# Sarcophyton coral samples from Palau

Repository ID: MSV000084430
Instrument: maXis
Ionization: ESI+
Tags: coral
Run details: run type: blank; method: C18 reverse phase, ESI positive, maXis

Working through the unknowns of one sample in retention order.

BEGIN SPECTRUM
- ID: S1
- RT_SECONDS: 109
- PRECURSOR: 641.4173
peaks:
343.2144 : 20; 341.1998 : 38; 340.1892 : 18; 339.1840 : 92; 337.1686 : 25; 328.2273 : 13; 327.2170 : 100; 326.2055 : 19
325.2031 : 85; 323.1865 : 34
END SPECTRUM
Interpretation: Ranked ion formulas (unconfirmed): C37H57N2O7+ (score 0.23, explains 87%).

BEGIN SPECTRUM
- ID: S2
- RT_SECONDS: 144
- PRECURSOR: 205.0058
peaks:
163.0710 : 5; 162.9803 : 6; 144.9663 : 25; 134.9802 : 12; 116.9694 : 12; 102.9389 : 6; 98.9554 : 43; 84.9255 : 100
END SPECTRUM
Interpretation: Likely inorganic or metal-containing ion. Estimated probability 0.80.

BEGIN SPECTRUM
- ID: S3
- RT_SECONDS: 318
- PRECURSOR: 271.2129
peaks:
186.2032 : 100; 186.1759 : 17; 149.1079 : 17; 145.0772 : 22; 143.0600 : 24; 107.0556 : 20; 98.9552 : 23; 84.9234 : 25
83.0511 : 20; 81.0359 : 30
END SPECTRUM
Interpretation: Unknown.

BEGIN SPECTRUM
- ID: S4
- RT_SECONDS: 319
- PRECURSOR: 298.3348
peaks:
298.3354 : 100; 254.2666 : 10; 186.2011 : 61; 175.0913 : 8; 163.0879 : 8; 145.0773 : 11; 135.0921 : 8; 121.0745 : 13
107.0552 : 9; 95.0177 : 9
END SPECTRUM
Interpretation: Not annotated.

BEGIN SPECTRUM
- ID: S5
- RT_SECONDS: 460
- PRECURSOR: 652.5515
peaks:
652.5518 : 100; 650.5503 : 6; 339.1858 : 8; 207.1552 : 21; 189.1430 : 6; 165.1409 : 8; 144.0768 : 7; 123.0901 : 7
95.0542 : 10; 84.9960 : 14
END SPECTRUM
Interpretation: Low-mass fragments fit 144.0768 C5H10N3O2+.

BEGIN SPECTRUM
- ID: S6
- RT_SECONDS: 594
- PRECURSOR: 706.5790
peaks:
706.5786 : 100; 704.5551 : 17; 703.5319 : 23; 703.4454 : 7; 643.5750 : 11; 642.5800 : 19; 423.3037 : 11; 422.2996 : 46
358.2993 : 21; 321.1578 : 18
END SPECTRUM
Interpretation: Not annotated.
